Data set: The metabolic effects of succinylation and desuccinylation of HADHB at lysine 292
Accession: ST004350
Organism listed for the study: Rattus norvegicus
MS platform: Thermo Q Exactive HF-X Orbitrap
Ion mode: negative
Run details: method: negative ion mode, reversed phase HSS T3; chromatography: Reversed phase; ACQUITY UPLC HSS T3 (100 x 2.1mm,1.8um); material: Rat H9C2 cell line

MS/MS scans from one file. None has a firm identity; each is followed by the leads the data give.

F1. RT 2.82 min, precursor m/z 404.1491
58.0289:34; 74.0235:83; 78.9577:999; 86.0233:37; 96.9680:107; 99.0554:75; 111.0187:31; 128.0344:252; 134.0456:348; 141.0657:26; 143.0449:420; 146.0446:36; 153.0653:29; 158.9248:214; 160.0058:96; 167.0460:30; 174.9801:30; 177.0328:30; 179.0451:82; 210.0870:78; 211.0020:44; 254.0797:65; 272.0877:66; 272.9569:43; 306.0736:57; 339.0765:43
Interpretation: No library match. No formula scored well. Low-mass fragments fit 143.0449 C5H7N2O3-, 128.0344 C5H6NO3-, 99.0554 C4H7N2O-, 74.0235 C2H4NO2-.

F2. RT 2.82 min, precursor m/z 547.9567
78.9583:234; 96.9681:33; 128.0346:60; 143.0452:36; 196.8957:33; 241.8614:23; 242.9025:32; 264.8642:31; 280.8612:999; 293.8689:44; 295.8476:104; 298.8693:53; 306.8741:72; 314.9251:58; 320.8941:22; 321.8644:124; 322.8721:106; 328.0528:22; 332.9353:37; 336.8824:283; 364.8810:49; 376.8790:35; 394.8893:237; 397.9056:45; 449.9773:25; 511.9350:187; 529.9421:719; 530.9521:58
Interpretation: Reads as inorganic or metal-containing ion.

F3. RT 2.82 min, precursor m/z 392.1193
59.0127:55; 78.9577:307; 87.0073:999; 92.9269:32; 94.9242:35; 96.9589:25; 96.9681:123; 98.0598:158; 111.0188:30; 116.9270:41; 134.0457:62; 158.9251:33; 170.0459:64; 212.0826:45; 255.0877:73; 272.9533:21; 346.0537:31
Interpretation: Ion C15H22NO11-, likely [M-H]- of C15H23NO11; structure open.
Annotated peaks: 59.0127 C2H3O2-; 87.0073 C3H3O3-; 98.0598 C5H8NO-; 134.0457 C4H8NO4-
Structure candidates for C15H23NO11 [M-H]-, most likely first: 0.09 CC(=O)NC1C(O)CC(O)(C(=O)O)OC1C(O)C(COC(C)=O)OC(C)=O; 0.07 CC(=O)NC1C(O)CC(O)(C(=O)O)OC1C(OC(C)=O)C(O)COC(C)=O; 0.84 not listed

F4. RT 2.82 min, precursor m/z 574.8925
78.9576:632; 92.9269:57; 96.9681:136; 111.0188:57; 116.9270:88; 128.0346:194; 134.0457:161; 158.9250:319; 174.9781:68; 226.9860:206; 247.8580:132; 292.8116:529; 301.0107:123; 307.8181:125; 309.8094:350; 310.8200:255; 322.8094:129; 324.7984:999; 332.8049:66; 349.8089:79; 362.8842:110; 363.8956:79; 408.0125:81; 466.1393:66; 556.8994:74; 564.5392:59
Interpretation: Reads as inorganic or metal-containing ion.

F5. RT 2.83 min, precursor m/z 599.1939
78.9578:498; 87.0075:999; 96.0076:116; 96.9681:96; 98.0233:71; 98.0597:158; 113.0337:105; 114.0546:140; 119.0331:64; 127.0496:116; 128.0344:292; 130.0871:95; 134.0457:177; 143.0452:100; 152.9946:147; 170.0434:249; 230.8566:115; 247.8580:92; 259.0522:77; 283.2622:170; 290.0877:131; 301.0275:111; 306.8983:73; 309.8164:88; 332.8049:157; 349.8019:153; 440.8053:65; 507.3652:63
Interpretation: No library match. No formula scored well. Low-mass fragments fit 143.0452 C5H7N2O3-, 130.0871 C6H12NO2-, 128.0344 C5H6NO3-, 127.0496 C5H7N2O2-, 114.0546 C5H8NO2-, 96.0076 C4H2NO2-, 87.0075 C3H3O3-.

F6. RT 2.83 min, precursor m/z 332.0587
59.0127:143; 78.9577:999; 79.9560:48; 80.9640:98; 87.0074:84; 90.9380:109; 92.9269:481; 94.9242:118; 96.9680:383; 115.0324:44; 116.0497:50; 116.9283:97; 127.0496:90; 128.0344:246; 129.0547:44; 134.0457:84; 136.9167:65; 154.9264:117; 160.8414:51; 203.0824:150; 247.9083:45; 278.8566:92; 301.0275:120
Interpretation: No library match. No formula scored well. Low-mass fragments fit 128.0344 C5H6NO3-, 127.0496 C5H7N2O2-, 87.0074 C3H3O3-, 59.0127 C2H3O2-.

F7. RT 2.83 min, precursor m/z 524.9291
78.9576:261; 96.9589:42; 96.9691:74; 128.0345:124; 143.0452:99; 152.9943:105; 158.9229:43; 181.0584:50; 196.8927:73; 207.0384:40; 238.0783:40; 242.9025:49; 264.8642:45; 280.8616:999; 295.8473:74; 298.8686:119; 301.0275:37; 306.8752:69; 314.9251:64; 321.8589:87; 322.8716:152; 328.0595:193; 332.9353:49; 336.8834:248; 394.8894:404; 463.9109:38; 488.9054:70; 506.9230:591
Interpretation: Reads as inorganic or metal-containing ion.

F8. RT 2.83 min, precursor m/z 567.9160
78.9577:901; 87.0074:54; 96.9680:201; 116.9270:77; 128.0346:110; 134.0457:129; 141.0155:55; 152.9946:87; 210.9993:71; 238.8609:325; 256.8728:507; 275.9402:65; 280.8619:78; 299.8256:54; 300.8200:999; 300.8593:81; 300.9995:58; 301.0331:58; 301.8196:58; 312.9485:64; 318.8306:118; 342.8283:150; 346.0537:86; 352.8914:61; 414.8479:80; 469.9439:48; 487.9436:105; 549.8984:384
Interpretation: Reads as inorganic or metal-containing ion.

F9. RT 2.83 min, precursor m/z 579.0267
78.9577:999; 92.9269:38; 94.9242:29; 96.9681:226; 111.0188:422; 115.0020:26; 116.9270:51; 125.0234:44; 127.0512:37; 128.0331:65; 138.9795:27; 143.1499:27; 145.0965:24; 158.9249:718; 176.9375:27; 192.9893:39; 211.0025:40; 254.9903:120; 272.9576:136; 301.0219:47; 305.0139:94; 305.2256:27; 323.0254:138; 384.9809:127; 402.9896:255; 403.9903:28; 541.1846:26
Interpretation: Likely Uridine 5'-diphosphoglucuronic acid, O=C(O)C1OC(OP(=O)(O)OP(=O)(O)OCC2OC(n3ccc(=O)[nH]c3=O)C(O)C2O)C(O)C(O)C1O or a close isomer (C15H22N2O18P2, [M-H]-). Class: Pyrimidine nucleotides.
Annotated peaks: 78.9577 O3P-; 96.9681 H2O4P-; 111.0188 C4H3N2O2-; 125.0234 C6H5O3-; 254.9903 C6H8O9P-; 323.0254 C9H12N2O9P-; 402.9896 C10H12O15P- (C5H9N2O3P lost)
Structure candidates for C15H22N2O18P2 [M-H]-, most likely first: 0.88 Uridine 5'-diphosphoglucuronic acid, O=C(O)C1OC(OP(=O)(O)OP(=O)(O)OCC2OC(n3ccc(=O)[nH]c3=O)C(O)C2O)C(O)C(O)C1O; 0.12 not listed

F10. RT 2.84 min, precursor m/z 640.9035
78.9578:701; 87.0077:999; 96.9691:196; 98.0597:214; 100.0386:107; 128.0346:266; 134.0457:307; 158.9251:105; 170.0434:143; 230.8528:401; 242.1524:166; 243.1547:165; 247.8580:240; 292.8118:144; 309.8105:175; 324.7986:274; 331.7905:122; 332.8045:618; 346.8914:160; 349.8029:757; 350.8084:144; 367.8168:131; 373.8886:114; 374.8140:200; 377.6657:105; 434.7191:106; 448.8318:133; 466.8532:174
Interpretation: Reads as inorganic or metal-containing ion.

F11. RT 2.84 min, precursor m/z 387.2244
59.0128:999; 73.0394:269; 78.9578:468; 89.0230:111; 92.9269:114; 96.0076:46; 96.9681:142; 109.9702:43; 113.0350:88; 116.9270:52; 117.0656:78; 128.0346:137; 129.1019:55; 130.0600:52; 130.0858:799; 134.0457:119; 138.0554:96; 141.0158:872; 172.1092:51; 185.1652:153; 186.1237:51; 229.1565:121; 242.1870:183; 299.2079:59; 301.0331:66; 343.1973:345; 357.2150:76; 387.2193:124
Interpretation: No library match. No formula scored well. Low-mass fragments fit 138.0554 C7H8NO2-, 128.0346 C5H6NO3-, 117.0656 C4H9N2O2-, 113.0350 C4H5N2O2-, 89.0230 C3H5O3-, 59.0128 C2H3O2-.

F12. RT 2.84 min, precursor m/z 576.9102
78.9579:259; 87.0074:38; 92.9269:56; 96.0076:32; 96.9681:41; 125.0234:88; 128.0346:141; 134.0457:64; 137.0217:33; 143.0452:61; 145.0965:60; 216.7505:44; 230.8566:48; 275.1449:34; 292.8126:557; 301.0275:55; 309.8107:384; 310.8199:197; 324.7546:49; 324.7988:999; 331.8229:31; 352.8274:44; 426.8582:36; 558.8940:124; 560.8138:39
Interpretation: Reads as inorganic or metal-containing ion.

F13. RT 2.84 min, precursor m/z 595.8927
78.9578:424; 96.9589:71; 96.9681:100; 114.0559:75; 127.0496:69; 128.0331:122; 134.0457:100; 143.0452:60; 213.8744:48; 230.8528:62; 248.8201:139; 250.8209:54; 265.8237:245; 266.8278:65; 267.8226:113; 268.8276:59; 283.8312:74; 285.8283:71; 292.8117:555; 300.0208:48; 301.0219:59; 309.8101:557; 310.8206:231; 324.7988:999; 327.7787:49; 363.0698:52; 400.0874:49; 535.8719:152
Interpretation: Reads as inorganic or metal-containing ion.

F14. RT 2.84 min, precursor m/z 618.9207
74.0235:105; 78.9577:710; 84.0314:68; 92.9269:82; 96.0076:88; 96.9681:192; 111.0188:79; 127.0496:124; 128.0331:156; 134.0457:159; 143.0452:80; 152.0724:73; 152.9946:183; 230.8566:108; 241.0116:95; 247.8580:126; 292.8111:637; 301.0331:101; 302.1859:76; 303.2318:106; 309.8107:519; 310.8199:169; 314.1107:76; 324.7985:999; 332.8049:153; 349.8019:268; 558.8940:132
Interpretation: Reads as inorganic or metal-containing ion.

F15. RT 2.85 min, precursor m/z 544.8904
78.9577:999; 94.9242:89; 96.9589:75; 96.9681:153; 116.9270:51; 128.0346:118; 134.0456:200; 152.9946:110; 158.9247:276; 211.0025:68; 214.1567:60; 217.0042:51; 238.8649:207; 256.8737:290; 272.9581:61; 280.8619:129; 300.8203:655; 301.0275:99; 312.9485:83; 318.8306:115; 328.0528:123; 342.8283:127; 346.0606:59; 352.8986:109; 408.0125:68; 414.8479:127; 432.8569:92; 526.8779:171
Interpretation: Reads as inorganic or metal-containing ion.
